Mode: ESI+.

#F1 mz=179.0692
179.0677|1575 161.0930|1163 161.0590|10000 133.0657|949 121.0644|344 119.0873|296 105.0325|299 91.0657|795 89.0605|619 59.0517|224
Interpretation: Ion formula probably C10H11O3+. A better scan would help confirm this. Elutes at 858 s.

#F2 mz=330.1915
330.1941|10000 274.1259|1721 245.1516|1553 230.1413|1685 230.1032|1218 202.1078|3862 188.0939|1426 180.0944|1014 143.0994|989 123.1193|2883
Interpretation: Unknown. Elutes at 862 s.

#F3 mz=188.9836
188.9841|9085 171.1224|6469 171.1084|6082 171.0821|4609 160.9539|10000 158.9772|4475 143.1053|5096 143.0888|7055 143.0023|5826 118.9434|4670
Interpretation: Precursor loses C2H4 to 160.9539. Elutes at 864 s.

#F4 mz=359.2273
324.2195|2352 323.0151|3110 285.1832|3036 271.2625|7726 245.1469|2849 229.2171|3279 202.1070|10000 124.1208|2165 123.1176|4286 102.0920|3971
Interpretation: By mass alone: 123.1176 C9H15+. Elutes at 865 s.

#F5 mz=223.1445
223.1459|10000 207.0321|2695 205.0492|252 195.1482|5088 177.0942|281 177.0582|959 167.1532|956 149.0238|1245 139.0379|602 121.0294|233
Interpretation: Likely siloxane background ion. A better scan would help confirm this. Elutes at 866 s.

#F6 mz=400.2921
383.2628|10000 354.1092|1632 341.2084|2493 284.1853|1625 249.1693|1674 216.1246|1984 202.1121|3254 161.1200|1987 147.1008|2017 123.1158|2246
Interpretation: Ion formula probably C18H42NO8+. The call may need more than this one scan. Elutes at 866 s.

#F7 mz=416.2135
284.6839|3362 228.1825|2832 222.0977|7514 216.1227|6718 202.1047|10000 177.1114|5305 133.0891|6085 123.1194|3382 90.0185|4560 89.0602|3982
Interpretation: By mass alone: 89.0602 C4H9O2+. Elutes at 867 s.

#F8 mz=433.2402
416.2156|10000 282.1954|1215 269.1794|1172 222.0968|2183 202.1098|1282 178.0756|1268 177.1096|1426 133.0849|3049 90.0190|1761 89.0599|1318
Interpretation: Precursor loses NH3 to 416.2156. By mass alone: 89.0599 C4H9O2+. Elutes at 867 s.

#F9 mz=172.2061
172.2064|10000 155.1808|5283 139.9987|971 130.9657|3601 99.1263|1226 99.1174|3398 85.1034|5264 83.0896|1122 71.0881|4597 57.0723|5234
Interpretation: Ion formula probably C11H26N+. A better scan would help confirm this. Elutes at 867 s.

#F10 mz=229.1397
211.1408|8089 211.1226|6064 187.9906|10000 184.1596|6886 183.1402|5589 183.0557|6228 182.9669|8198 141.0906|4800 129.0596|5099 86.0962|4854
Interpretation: Not annotated. Elutes at 868 s.

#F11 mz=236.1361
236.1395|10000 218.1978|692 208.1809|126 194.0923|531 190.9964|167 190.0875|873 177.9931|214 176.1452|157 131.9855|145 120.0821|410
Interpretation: No annotation. Elutes at 868 s.

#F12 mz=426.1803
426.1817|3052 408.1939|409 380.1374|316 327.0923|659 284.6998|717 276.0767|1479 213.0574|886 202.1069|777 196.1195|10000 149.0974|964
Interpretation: By mass alone: 149.0974 C10H13O+. Elutes at 868 s.

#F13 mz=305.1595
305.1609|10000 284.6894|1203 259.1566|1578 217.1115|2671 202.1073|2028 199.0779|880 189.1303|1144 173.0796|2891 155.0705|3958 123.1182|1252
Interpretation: Precursor loses CH2O2 to 259.1566. By mass alone: 123.1182 C9H15+. Elutes at 869 s.

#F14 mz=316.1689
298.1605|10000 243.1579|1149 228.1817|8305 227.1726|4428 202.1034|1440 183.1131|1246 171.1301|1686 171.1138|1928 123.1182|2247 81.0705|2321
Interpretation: Precursor loses H2O to 298.1605. By mass alone: 123.1182 C9H15+, 81.0705 C6H9+. Elutes at 870 s.

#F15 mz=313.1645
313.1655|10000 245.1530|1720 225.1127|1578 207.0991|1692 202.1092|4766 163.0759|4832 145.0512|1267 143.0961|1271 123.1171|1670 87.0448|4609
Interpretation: Ion formula probably C16H25O6+. Elutes at 873 s.

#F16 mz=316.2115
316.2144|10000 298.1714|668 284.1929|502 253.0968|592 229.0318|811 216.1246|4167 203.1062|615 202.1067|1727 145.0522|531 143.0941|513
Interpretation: Ion formula probably C16H30NO5+. The call may need more than this one scan. Elutes at 876 s.
Possible structures for C16H29NO5 [M+H]+ (probability): COC(=O)CCC(=O)OCCN1C(C)(C)CC(O)CC1(C)C, p=44%; other, p=56%
Peak formulas, by exact mass: 145.0522 C9H7NO+•; 202.1067 C9H16NO4+; 203.1062 C13H15O2+; 216.1246 C10H18NO4+; 316.2144 precursor

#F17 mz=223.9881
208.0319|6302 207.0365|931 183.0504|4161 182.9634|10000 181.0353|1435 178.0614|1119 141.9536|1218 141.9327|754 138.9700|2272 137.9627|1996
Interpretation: Likely inorganic or metal-containing ion. Elutes at 879 s.

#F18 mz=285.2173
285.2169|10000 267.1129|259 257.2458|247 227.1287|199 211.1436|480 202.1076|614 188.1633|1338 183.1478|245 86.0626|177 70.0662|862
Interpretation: By mass alone: 70.0662 C4H8N+. Elutes at 880 s.

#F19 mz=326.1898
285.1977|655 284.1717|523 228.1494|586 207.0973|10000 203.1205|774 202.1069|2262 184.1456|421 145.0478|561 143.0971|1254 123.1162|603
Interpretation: Candidate ion formulas, none certain: C12H28N3O7+, score 0.23; C16H28N3O2S+, score 0.08. Elutes at 880 s.

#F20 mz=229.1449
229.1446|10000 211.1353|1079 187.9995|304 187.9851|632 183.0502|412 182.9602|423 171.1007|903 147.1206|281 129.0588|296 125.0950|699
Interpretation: Ion formula probably C12H21O4+. The call may need more than this one scan. Elutes at 884 s.

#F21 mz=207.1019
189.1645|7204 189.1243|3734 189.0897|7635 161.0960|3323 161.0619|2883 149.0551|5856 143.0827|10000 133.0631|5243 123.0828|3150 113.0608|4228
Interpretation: Ion formula probably C12H15O3+. Elutes at 885 s.

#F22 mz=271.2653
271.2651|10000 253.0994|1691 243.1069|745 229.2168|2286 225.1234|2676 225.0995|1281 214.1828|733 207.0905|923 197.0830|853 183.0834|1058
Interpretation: Ion formula probably C17H35O2+. A better scan would help confirm this. Elutes at 886 s.

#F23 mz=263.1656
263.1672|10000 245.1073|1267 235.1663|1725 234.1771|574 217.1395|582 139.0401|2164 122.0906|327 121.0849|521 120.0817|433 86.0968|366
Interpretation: By mass alone: 139.0401 C7H7O3+, 86.0968 C5H12N+. Elutes at 887 s.

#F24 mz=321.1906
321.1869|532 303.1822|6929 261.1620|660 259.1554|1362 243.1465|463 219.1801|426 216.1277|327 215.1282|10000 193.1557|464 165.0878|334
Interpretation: Ion formula probably C15H29O7+. Another ion of the same compound would help confirm this. Elutes at 888 s.
Peak formulas, by exact mass: 215.1282 C11H19O4+; 259.1554 C13H23O5+; 303.1822 C15H27O6+

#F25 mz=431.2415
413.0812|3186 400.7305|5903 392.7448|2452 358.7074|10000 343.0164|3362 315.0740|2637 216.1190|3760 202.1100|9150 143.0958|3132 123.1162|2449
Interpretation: Not annotated. Elutes at 888 s.

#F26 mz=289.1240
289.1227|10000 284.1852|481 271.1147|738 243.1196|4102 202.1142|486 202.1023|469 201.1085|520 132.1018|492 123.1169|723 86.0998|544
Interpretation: Precursor loses H2O to 271.1147, CH2O2 to 243.1196. By mass alone: 123.1169 C9H15+. Elutes at 891 s.

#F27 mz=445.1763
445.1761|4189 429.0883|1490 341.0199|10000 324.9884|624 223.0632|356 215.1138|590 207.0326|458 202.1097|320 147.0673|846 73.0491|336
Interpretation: Likely siloxane background ion. Elutes at 892 s.

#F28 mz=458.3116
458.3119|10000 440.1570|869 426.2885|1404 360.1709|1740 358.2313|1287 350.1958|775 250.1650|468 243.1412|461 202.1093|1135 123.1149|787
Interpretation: Precursor loses CH4O to 426.2885. Elutes at 893 s.

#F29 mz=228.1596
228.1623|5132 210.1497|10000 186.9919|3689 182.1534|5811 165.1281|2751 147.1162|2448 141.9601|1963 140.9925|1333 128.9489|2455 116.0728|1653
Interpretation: Ion formula probably C12H22NO3+. Another ion of the same compound would help confirm this. Elutes at 896 s.
Peak formulas, by exact mass: 147.1162 C11H15+; 165.1281 C11H17O+; 182.1534 C11H20NO+; 210.1497 C12H20NO2+; 228.1623 precursor

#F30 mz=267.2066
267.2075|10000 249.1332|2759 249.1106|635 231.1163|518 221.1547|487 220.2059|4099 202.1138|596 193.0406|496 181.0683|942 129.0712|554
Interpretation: Ion formula probably C15H27N2O2+. Elutes at 899 s.

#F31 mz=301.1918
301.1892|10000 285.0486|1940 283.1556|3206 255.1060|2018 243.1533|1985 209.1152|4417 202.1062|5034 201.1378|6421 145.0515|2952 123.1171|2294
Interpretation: By mass alone: 123.1171 C9H15+. Elutes at 899 s.

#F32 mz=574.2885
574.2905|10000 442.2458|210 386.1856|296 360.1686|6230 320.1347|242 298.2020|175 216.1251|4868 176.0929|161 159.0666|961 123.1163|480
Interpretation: Ion formula probably C27H44NO12+. Elutes at 899 s.
Peak formulas, by exact mass: 123.1163 C9H15+; 159.0666 C7H11O4+; 216.1251 C10H18NO4+; 360.1686 C16H26NO8+; 574.2905 precursor

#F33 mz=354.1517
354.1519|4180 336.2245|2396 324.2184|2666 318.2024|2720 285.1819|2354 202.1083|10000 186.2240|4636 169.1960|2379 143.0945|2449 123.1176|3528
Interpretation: By mass alone: 123.1176 C9H15+. Elutes at 902 s.

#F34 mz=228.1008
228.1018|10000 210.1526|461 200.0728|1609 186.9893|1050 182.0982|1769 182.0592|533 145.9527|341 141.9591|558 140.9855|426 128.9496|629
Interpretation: Ion formula probably C14H14NO2+. A better scan would help confirm this. Elutes at 909 s.

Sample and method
MS platform: TripleTOF 5600
Sample: treatment: 5.13 M NaCl; method: TripleTOF 5600+ positive, Phenyl-Hexyl nanoLC; material: culture medium; run type: medium control
Dataset: Untargeted Metabolomics of cell-free extracts from Aspergillus sydowii grown under low- and high-salt conditions
Keywords: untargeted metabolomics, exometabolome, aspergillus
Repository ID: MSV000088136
